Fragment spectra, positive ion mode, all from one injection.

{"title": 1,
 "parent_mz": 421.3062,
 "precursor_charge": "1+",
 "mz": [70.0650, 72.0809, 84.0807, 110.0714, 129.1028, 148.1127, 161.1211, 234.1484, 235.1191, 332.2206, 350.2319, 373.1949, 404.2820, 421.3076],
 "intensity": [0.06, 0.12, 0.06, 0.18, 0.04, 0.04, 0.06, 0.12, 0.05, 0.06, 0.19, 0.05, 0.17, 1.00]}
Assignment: Peaks explained: 350.2319 C20H32NO4+, 234.1484 C14H20NO2+, 72.0809 C4H10N+. Best ion formula, uncertain: C24H41N2O4+. (p = 0.82). RT 370 s. CE 32.

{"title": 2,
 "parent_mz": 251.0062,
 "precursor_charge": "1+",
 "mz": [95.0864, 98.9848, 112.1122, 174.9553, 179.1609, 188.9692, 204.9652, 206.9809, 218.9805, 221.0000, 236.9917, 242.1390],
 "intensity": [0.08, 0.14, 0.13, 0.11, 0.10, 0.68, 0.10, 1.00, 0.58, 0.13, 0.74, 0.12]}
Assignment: Likely inorganic or metal-containing ion. (p = 0.80) The spectrum may be mixed. RT 378 s. CE 32.

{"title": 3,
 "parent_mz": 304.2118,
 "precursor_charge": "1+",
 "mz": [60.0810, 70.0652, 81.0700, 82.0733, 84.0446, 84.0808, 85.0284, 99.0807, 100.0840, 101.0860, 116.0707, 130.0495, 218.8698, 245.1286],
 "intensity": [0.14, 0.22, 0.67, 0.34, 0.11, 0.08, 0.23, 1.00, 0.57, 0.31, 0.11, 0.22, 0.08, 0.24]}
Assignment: By mass alone: 130.0495 C5H8NO3+, 99.0807 C6H11O+, 85.0284 C4H5O2+, 81.0700 C6H9+, 70.0652 C4H8N+. Often a marker: 85.0284 (the acylcarnitine marker), 70.0652 (proline immonium); isomers are possible. RT 368 s. CE 32.

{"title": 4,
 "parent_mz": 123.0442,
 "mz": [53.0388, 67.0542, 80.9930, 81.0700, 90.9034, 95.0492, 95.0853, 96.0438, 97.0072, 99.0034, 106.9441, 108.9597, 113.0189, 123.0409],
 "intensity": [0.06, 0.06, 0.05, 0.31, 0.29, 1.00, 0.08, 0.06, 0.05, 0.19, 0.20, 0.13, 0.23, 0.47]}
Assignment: Peaks explained: 95.0492 C6H7O+, 67.0542 C5H7+. Likely formula C7H6O2 ([M+H]+, ion C7H7O2+). The spectrum may be mixed. RT 363 s. CE 32.

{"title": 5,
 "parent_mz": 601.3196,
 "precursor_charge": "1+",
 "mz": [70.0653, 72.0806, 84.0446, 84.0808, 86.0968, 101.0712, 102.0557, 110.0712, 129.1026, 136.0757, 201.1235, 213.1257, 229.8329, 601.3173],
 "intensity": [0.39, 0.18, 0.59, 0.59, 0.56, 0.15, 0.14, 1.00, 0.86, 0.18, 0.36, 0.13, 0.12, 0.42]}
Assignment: By mass alone: 129.1026 C6H13N2O+, 110.0712 C5H8N3+, 86.0968 C5H12N+, 84.0808 C5H10N+, 84.0446 C4H6NO+. Often a marker: 110.0712 (histidine immonium), 86.0968 (leucine or isoleucine immonium), 84.0808 (lysine or pipecolate immonium); isomers are possible. The spectrum may be mixed. RT 360 s. CE 32.

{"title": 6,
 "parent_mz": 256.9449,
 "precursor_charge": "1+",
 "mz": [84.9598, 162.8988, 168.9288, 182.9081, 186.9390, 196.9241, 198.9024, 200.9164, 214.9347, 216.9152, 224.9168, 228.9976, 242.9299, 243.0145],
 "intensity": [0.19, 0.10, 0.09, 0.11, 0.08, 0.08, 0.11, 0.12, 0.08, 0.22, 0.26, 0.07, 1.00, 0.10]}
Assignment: Likely inorganic or metal-containing ion. (p = 0.80). RT 364 s. CE 32.

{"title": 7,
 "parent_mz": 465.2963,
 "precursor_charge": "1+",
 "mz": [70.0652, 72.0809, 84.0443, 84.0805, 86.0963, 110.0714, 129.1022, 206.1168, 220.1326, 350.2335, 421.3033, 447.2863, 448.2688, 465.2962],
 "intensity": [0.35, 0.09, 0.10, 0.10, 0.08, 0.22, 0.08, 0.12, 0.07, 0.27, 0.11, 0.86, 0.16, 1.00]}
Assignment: Fragments: 447.2863 C25H39N2O5+, 350.2335 C20H32NO4+, 70.0652 C4H8N+. Best ion formula, uncertain: C25H41N2O6+. (p = 0.88). RT 362 s. CE 32.

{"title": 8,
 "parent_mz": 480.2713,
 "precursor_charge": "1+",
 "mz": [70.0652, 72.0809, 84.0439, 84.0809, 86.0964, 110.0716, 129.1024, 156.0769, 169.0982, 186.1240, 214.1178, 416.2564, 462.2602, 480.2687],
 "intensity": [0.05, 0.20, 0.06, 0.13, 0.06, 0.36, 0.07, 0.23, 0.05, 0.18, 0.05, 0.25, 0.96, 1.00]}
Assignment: Mass differences fit H2O to 462.2602, CH2O2 + H2O to 416.2564. By mass alone: 156.0769 C6H10N3O2+, 129.1024 C6H13N2O+, 110.0716 C5H8N3+, 84.0809 C5H10N+, 72.0809 C4H10N+. Often a marker: 110.0716 (histidine immonium); isomers are possible. RT 357 s. CE 32.

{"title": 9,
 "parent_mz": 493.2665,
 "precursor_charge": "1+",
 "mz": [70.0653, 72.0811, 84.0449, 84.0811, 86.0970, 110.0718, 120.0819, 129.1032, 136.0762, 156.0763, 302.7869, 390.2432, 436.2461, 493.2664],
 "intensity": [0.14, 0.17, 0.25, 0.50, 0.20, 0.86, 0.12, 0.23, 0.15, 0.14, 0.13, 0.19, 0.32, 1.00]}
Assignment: By mass alone: 110.0718 C5H8N3+, 86.0970 C5H12N+, 84.0811 C5H10N+, 84.0449 C4H6NO+, 72.0811 C4H10N+. Often a marker: 110.0718 (histidine immonium), 86.0970 (leucine or isoleucine immonium), 84.0811 (lysine or pipecolate immonium); isomers are possible. RT 380 s. CE 32.

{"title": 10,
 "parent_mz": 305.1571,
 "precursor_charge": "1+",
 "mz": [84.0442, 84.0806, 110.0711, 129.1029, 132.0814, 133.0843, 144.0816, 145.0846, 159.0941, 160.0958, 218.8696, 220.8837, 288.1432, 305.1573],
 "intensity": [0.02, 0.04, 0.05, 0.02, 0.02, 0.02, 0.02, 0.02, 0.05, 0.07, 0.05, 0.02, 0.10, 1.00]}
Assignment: By mass alone: 132.0814 C9H10N+, 129.1029 C6H13N2O+, 110.0711 C5H8N3+, 84.0806 C5H10N+, 84.0442 C4H6NO+. Often a marker: 110.0711 (histidine immonium), 84.0806 (lysine or pipecolate immonium), 84.0442 (glutamate or glutamine fragment); isomers are possible. RT 356 s. CE 32.

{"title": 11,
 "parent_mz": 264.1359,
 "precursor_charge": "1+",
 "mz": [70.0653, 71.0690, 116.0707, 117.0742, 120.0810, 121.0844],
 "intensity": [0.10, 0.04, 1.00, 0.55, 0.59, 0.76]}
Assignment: By mass alone: 120.0810 C8H10N+, 116.0707 C5H10NO2+, 70.0653 C4H8N+. Often a marker: 120.0810 (phenylalanine immonium); isomers are possible. The spectrum may be mixed. RT 381 s. CE 32.

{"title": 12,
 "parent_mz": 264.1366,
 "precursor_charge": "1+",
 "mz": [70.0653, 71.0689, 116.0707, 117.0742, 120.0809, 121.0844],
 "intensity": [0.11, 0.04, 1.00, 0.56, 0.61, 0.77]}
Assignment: By mass alone: 120.0809 C8H10N+, 116.0707 C5H10NO2+, 70.0653 C4H8N+. Often a marker: 120.0809 (phenylalanine immonium); isomers are possible. The spectrum may be mixed. RT 373 s. CE 32.

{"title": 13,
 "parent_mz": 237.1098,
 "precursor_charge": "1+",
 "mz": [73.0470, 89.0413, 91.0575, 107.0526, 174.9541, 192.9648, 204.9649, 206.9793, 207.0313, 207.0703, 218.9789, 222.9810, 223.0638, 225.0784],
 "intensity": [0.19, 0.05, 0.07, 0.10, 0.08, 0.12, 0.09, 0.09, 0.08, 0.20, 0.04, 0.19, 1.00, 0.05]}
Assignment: Composition C11H18NaO4+; not identified further. This ion alone may not settle the call. The spectrum may be mixed. RT 362 s. CE 32.

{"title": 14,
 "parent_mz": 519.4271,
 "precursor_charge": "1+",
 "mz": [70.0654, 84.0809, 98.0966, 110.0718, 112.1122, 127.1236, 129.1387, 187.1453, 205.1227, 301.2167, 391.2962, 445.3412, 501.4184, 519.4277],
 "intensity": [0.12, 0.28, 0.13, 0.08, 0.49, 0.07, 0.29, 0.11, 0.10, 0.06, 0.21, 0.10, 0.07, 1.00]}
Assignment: Tentative formulas, best first: C30H55N4O3+ (79% of fragment height). The first would be C30H54N4O3 as [M+H]+. Under C30H55N4O3+: fragments: 391.2962 C23H39N2O3+, 129.1387 C7H17N2+, 112.1122 C7H14N+, 84.0809 C5H10N+. RT 376 s. CE 32.

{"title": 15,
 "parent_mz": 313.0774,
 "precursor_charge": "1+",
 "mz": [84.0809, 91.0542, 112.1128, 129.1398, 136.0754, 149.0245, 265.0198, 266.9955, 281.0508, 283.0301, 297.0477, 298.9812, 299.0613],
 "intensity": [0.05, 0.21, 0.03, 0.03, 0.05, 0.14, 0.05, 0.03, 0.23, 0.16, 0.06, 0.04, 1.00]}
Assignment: By mass alone: 91.0542 C7H7+. Often a marker: 91.0542 (benzyl or tropylium); isomers are possible. The spectrum may be mixed. RT 353 s. CE 32.

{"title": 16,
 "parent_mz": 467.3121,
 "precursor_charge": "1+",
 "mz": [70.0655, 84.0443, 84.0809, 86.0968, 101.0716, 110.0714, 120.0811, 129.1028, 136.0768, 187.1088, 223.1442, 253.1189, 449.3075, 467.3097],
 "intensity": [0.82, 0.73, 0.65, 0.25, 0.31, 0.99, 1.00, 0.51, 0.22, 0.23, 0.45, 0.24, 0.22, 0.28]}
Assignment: Best ion formula, uncertain: C25H43N2O6+. A better scan would help confirm this. (p = 0.71) The spectrum may be mixed. RT 377 s. CE 32.

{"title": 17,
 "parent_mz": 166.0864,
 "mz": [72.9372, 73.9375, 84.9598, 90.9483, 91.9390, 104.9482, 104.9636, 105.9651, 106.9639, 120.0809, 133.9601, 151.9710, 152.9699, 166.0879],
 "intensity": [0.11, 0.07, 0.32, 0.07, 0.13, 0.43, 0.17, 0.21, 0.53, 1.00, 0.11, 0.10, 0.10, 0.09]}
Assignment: Composition C9H12NO2+; not identified further. Some main peaks are unassigned, so the spectrum may be mixed. The spectrum may be mixed. RT 363 s. CE 32.

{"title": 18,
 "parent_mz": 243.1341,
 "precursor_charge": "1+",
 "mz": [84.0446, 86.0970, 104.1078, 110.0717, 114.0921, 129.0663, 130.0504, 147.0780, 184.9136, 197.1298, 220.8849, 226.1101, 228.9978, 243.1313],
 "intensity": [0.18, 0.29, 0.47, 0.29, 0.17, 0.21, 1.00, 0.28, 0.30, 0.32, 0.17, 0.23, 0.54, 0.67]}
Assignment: Mass differences fit CH2O2 to 197.1298, C5H7NO3 to 114.0921. By mass alone: 130.0504 C5H8NO3+, 129.0663 C5H9N2O2+, 110.0717 C5H8N3+, 86.0970 C5H12N+, 84.0446 C4H6NO+. Often a marker: 110.0717 (histidine immonium), 86.0970 (leucine or isoleucine immonium), 84.0446 (glutamate or glutamine fragment); isomers are possible. RT 355 s. CE 32.

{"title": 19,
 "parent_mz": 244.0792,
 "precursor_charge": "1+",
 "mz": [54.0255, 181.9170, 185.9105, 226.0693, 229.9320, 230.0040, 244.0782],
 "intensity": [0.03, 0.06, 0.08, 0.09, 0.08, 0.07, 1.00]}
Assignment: [M+Na]+ of C8H15NO6; a weak lead is N-acetylglucosamine, CC(=O)NC1C(O)OC(CO)C(O)C1O or something close to it. RT 356 s. CE 32.

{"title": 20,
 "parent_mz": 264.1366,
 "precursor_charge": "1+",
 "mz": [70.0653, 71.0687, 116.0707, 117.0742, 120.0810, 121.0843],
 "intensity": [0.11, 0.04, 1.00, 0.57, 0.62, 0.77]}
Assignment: By mass alone: 120.0810 C8H10N+, 116.0707 C5H10NO2+, 70.0653 C4H8N+. Often a marker: 120.0810 (phenylalanine immonium); isomers are possible. The spectrum may be mixed. RT 368 s. CE 32.

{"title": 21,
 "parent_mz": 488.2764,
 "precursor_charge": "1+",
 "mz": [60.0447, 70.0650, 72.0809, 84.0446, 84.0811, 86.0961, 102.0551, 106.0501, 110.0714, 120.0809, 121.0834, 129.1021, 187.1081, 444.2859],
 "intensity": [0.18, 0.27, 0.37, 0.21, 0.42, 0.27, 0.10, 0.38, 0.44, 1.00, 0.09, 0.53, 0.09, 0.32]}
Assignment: Tentative formulas, best first: C26H38N3O6+ (94% of fragment height). Mass differences fit CO2 to 444.2859. By mass alone: 129.1021 C6H13N2O+, 120.0809 C8H10N+, 110.0714 C5H8N3+, 106.0501 C3H8NO3+, 84.0811 C5H10N+. Often a marker: 120.0809 (phenylalanine immonium), 110.0714 (histidine immonium), 84.0811 (lysine or pipecolate immonium); isomers are possible. The spectrum may be mixed. RT 362 s. CE 32.

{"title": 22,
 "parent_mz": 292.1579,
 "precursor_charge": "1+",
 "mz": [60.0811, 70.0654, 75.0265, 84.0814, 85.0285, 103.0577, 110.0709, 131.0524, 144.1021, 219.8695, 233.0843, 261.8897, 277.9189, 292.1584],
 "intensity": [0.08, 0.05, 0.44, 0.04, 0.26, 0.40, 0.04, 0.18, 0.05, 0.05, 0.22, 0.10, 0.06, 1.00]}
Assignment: Fragment formulas: 233.0843 C10H17O4S+, 131.0524 C6H11OS+, 103.0577 C5H11S+, 85.0285 C4H5O2+, 75.0265 C3H7S+, 60.0811 C3H10N+. Best ion formula, uncertain: C13H26NO4S+. (p = 0.76). RT 353 s. CE 32.

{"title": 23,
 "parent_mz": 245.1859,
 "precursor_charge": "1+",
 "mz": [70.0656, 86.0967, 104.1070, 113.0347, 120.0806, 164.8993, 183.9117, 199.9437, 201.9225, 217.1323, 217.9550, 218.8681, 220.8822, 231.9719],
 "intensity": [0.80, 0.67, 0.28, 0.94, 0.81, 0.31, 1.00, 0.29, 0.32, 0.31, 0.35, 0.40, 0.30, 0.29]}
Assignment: Fragment formulas: 120.0806 C8H10N+, 113.0347 C4H5N2O2+, 86.0967 C5H12N+, 70.0656 C4H8N+. Likely formula C12H24N2O3 ([M+H]+, ion C12H25N2O3+). Some main peaks are unassigned, so the spectrum may be mixed. RT 367 s. CE 32.

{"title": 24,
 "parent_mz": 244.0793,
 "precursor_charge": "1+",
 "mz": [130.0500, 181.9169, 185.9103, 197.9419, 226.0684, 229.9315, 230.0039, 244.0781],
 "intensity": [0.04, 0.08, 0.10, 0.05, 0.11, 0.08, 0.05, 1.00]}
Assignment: Peaks explained: 226.0684 C8H13NNaO5+, 130.0500 C5H8NO3+. [M+Na]+ of C8H15NO6; a weak lead is N-acetylglucosamine, CC(=O)NC1C(O)OC(CO)C(O)C1O or something close to it. RT 374 s. CE 32.

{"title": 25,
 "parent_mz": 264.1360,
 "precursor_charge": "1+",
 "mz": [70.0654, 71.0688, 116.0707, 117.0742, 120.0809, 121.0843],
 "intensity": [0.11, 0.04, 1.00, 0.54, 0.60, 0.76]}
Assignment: By mass alone: 120.0809 C8H10N+, 116.0707 C5H10NO2+, 70.0654 C4H8N+. Often a marker: 120.0809 (phenylalanine immonium); isomers are possible. The spectrum may be mixed. RT 358 s. CE 32.

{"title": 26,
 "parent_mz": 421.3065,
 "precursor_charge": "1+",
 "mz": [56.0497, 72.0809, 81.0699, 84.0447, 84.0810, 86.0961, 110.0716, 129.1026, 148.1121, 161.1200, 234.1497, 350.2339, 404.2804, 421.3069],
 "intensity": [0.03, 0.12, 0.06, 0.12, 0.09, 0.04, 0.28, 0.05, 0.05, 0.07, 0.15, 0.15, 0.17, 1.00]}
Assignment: Assigned ions: 404.2804 C24H38NO4+, 234.1497 C14H20NO2+. Best ion formula, uncertain: C24H41N2O4+. (p = 0.82) The spectrum may be mixed. RT 375 s. CE 32.

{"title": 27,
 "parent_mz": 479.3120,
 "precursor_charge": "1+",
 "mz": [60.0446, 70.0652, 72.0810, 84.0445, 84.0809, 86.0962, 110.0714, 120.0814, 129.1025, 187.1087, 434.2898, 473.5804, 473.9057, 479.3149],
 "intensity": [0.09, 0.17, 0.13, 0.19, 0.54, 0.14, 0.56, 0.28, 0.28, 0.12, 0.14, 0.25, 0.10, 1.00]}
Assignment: Composition C26H43N2O6+; not identified further. A better scan would help confirm this. (p = 0.93) The spectrum may be mixed. RT 374 s. CE 32.

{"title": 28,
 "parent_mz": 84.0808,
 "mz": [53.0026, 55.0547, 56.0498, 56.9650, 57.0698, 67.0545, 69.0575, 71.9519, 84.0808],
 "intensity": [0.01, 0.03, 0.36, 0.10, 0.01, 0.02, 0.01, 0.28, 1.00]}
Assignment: Composition C5H10N+; not identified further. A better scan would help confirm this. The spectrum may be mixed. RT 368 s. CE 32.

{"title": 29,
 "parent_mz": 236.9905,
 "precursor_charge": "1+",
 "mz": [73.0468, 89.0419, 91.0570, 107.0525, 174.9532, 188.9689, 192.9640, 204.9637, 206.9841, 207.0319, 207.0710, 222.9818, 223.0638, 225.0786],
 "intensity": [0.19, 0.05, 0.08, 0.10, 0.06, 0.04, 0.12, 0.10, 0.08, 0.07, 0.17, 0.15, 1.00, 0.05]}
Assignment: Likely siloxane background ion. (p = 0.95) The spectrum may be mixed. RT 361 s. CE 32.

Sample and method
Source: Homo sapiens
Acquired on: Thermo Q Exactive HF-X Orbitrap
Preparation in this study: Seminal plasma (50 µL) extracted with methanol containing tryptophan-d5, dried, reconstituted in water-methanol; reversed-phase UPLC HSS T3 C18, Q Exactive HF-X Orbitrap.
Clinical group: low semen quality
Material: seminal plasma
Birth outcome: Live birth
Sample: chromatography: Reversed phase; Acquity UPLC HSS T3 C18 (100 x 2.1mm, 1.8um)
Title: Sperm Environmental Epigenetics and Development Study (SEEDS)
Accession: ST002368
